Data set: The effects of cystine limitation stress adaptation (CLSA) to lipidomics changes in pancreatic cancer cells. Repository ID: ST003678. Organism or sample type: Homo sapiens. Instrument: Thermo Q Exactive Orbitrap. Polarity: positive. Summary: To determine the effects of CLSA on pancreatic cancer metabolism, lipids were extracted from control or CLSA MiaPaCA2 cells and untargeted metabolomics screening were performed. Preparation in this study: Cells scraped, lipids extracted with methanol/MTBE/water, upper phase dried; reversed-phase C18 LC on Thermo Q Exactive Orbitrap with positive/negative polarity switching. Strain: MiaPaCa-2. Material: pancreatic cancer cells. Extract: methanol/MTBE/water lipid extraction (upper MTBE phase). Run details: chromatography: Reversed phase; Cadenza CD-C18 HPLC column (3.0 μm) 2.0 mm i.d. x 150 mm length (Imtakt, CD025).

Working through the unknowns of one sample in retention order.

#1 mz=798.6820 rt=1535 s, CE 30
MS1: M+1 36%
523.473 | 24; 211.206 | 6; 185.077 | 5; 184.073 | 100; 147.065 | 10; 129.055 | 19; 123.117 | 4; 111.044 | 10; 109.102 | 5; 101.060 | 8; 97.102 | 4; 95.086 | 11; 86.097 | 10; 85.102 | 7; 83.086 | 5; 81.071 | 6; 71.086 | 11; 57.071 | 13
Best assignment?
Low-mass fragments fit 129.055 C6H9O3+, 111.044 C6H7O2+, 109.102 C8H13+, 101.060 C5H9O2+, 95.086 C7H11+, 86.097 C5H12N+, 85.102 C6H13+, 81.071 C6H9+, 71.086 C5H11+, 57.071 C4H9+.

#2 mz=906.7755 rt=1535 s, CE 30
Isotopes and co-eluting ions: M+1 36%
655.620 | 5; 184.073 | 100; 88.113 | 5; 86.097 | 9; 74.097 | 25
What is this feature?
Low-mass fragments fit 88.113 C5H14N+, 86.097 C5H12N+, 74.097 C4H12N+.

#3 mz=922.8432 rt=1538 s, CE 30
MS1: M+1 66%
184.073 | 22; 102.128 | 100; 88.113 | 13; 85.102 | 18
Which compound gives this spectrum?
Low-mass fragments fit 102.128 C6H16N+, 88.113 C5H14N+, 85.102 C6H13+.

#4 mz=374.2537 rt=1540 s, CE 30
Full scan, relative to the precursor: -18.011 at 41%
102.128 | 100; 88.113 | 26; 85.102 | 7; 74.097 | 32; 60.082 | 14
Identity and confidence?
Tentative composition C19H36NO6+. Estimated probability 0.62.
Annotated peaks: 60.082 C3H10N+ | 74.097 C4H12N+ | 85.102 C6H13+ | 88.113 C5H14N+ | 102.128 C6H16N+

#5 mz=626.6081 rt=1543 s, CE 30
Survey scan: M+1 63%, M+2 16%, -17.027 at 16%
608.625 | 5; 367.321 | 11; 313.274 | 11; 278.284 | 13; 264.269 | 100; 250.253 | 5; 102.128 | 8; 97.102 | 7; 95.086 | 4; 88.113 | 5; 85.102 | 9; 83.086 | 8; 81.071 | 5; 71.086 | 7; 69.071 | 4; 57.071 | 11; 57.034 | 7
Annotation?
Candidate ion formulas, none certain: C39H80NO4+ (score 0.83, explains 85%). If C39H80NO4+: peaks explained: 313.274 C19H37O3+, 278.284 C19H36N+, 264.269 C18H34N+, 250.253 C17H32N+, 97.102 C7H13+, 95.086 C7H11+, 85.102 C6H13+, 83.086 C6H11+, 81.071 C6H9+, 71.086 C5H11+, 69.071 C5H9+, 57.071 C4H9+, 57.034 C3H5O+.

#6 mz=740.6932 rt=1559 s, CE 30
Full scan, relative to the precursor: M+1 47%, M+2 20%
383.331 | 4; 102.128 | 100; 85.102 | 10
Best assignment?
Candidate ion formulas, none certain: C49H90NO3+ (score 0.90, explains 96%). If C49H90NO3+: main product ions: 383.331 C27H43O+, 85.102 C6H13+.

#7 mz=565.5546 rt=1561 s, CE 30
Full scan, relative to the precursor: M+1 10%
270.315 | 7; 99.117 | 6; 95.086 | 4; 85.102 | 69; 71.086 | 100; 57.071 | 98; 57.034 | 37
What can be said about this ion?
Tentative composition C37H73O3+. This ion alone may not settle the call. Estimated probability 0.56.
Annotated peaks: 57.034 C3H5O+ | 57.071 C4H9+ | 71.086 C5H11+ | 85.102 C6H13+ | 95.086 C7H11+ | 99.117 C7H15+

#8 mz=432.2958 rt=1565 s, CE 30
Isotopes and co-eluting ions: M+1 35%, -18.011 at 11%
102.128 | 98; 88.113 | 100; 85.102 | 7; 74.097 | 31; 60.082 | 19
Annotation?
Tentative composition C22H42NO7+. Estimated probability 0.50.
Annotated peaks: 85.102 C6H13+

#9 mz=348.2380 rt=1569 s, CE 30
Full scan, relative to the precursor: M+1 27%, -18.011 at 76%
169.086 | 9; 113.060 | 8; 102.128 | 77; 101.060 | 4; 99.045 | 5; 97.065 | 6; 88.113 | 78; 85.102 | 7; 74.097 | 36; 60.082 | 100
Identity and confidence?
Tentative composition C17H34NO6+. Estimated probability 0.85.
Annotated peaks: 85.102 C6H13+ | 97.065 C6H9O+ | 99.045 C5H7O2+ | 101.060 C5H9O2+ | 113.060 C6H9O2+ | 169.086 C9H13O3+

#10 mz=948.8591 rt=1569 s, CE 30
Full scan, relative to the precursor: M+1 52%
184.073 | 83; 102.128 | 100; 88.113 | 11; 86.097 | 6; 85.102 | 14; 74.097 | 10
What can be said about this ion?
Low-mass fragments fit 102.128 C6H16N+, 88.113 C5H14N+, 86.097 C5H12N+, 85.102 C6H13+, 74.097 C4H12N+.

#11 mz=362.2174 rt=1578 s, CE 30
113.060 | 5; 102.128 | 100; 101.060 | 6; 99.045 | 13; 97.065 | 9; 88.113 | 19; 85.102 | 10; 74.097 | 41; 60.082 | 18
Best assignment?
Tentative composition C17H32NO7+. Estimated probability 0.88. The spectrum may be mixed.
Annotated peaks: 85.102 C6H13+ | 97.065 C6H9O+ | 99.045 C5H7O2+ | 101.060 C5H9O2+ | 113.060 C6H9O2+

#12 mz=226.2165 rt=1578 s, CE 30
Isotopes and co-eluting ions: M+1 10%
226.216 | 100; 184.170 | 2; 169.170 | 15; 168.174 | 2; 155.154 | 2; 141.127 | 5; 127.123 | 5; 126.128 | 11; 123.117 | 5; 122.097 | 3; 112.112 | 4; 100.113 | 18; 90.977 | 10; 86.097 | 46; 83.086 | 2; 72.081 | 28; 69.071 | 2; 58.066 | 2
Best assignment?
Ion C14H28NO+, likely [M+H]+ of C14H27NO; structure open. Estimated probability 0.73.
Annotated peaks: 58.066 C3H8N+ | 69.071 C5H9+ | 72.081 C4H10N+ | 83.086 C6H11+ | 86.097 C5H12N+ | 100.113 C6H14N+ | 112.112 C7H14N+ | 122.097 C8H12N+ | 123.117 C9H15+ | 126.128 C8H16N+ | 141.127 C9H17O+ (C5H11N lost) | 168.174 C11H22N+ (C3H6O lost) | 184.170 C11H22NO+ (C3H6 lost) | 226.216 C14H28NO+ precursor

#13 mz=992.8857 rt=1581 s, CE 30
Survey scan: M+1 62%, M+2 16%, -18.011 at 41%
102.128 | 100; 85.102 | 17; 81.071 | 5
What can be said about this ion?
Low-mass fragments fit 102.128 C6H16N+, 85.102 C6H13+.

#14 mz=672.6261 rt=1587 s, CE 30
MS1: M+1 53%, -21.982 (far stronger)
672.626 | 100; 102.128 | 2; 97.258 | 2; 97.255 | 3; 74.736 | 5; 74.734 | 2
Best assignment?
Tentative composition C42H83NNaO3+. This ion alone may not settle the call.

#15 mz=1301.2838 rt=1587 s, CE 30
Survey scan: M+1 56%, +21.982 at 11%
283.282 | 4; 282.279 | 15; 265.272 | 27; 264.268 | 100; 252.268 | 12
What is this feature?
The ion is C84H167N2O6+. The selected precursor is its M+1 isotope peak. Estimated probability 0.94.

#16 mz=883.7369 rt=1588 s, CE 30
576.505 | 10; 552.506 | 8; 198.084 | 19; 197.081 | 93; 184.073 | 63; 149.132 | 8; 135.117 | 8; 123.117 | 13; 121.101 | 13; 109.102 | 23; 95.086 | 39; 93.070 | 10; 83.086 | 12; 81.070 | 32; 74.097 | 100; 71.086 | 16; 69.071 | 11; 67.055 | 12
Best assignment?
Low-mass fragments fit 149.132 C11H17+, 135.117 C10H15+, 123.117 C9H15+, 121.101 C9H13+, 109.102 C8H13+, 95.086 C7H11+, 93.070 C7H9+, 83.086 C6H11+, 81.070 C6H9+, 74.097 C4H12N+, 71.086 C5H11+, 69.071 C5H9+, 67.055 C5H7+.

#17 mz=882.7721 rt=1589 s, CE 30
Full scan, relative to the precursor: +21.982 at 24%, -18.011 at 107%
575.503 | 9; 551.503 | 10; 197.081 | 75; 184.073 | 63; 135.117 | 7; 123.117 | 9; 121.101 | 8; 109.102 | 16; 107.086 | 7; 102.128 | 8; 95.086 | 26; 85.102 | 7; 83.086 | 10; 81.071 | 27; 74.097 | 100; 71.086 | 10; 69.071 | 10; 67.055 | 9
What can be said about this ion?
Low-mass fragments fit 135.117 C10H15+, 123.117 C9H15+, 121.101 C9H13+, 109.102 C8H13+, 107.086 C8H11+, 102.128 C6H16N+, 95.086 C7H11+, 85.102 C6H13+, 83.086 C6H11+, 81.071 C6H9+, 74.097 C4H12N+, 71.086 C5H11+, 69.071 C5H9+, 67.055 C5H7+.

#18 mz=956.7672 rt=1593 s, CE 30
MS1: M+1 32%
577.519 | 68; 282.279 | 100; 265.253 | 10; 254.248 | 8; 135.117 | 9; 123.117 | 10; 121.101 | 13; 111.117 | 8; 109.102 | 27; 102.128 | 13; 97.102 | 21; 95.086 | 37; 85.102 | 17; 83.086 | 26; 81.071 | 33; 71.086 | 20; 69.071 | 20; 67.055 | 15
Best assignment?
Tentative composition C55H107NO9P+. Estimated probability 0.69.
Annotated peaks: 67.055 C5H7+ | 69.071 C5H9+ | 71.086 C5H11+ | 81.071 C6H9+ | 83.086 C6H11+ | 85.102 C6H13+ | 95.086 C7H11+ | 97.102 C7H13+ | 102.128 C6H16N+ | 109.102 C8H13+ | 111.117 C8H15+ | 121.101 C9H13+ | 123.117 C9H15+ | 135.117 C10H15+ | 254.248 C16H32NO+ | 265.253 C18H33O+ | 282.279 C18H36NO+ | 577.519 C37H69O4+
Structure candidates for C55H106NO9P [M+H]+, most likely first: CCCCCCCCC=CCCCCCCCC(=O)OC(COC(=O)CCCCCCCCCCCCCCC)COP(=O)(O)OCCNC(=O)CCCCCCCCCCCCCCC, p=0.22 | CCCCCCCCC=CCCCCCCCC(=O)OCC(COP(=O)(O)OCCNC(=O)CCCCCCCCCCCCCCC)OC(=O)CCCCCCCCCCCCCCC, p=0.12 | other, p=0.66

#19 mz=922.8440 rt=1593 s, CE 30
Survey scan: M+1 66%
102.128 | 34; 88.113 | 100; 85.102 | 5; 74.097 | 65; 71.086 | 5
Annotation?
Low-mass fragments fit 102.128 C6H16N+, 88.113 C5H14N+, 74.097 C4H12N+, 71.086 C5H11+.

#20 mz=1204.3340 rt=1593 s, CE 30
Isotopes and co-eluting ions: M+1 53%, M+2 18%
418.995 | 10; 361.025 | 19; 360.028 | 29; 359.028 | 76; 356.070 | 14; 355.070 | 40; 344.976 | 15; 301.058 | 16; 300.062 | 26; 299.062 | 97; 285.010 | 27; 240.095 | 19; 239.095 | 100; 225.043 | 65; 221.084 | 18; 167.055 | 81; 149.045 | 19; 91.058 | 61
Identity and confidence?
Reads as siloxane background ion. Estimated probability 0.95.

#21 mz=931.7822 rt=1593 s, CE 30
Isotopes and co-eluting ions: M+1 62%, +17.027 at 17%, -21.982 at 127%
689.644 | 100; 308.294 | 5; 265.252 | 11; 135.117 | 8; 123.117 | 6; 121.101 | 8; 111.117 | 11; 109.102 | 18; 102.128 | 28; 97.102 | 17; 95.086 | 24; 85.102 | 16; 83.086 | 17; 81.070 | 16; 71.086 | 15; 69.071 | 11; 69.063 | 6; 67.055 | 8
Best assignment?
Likely the lipid PE 48:1 (C53H104NO8P, [M+NH4]+). Estimated probability 0.83.
Annotated peaks: 67.055 C5H7+ | 69.071 C5H9+ | 71.086 C5H11+ | 81.070 C6H9+ | 83.086 C6H11+ | 85.102 C6H13+ | 95.086 C7H11+ | 97.102 C7H13+ | 102.128 C6H16N+ | 109.102 C8H13+ | 111.117 C8H15+ | 121.101 C9H13+ | 123.117 C9H15+ | 135.117 C10H15+ | 265.252 C18H33O+ | 308.294 C20H38NO+

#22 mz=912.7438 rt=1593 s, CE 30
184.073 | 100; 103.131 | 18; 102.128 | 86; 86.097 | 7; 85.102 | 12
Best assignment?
Low-mass fragments fit 102.128 C6H16N+, 86.097 C5H12N+, 85.102 C6H13+. The spectrum may be mixed.

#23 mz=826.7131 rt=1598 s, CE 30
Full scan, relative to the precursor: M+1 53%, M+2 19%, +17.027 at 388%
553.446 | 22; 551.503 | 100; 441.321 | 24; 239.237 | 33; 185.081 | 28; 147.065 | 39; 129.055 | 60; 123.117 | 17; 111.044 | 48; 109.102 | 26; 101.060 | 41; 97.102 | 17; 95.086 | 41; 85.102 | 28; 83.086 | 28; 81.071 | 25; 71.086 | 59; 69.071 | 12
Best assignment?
Tentative composition C49H96NO8+.
Annotated peaks: 69.071 C5H9+ | 71.086 C5H11+ | 81.071 C6H9+ | 83.086 C6H11+ | 85.102 C6H13+ | 95.086 C7H11+ | 97.102 C7H13+ | 101.060 C5H9O2+ | 109.102 C8H13+ | 111.044 C6H7O2+ | 123.117 C9H15+ | 129.055 C6H9O3+ | 147.065 C6H11O4+ | 185.081 C9H13O4+ | 239.237 C16H31O+ | 441.321 C25H45O6+ | 551.503 C35H67O4+ | 553.446 C33H61O6+

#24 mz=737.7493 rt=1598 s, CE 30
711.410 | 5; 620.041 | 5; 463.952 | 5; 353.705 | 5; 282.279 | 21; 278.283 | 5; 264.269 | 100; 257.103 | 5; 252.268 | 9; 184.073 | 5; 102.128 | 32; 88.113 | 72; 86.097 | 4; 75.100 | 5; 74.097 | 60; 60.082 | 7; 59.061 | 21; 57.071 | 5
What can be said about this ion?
Candidate ion formulas, none certain: C47H97N2O3+ (score 0.73, explains 73%). Top candidate: [M+H]+ of C47H96N2O3. If C47H97N2O3+: main product ions: 282.279 C18H36NO+, 278.283 C19H36N+, 264.269 C18H34N+, 252.268 C17H34N+, 102.128 C6H16N+, 88.113 C5H14N+, 86.097 C5H12N+, 74.097 C4H12N+, 60.082 C3H10N+, 59.061 C2H7N2+, 57.071 C4H9+.

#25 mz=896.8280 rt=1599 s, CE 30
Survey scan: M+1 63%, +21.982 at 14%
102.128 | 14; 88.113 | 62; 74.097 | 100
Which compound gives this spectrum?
Low-mass fragments fit 102.128 C6H16N+, 88.113 C5H14N+, 74.097 C4H12N+.
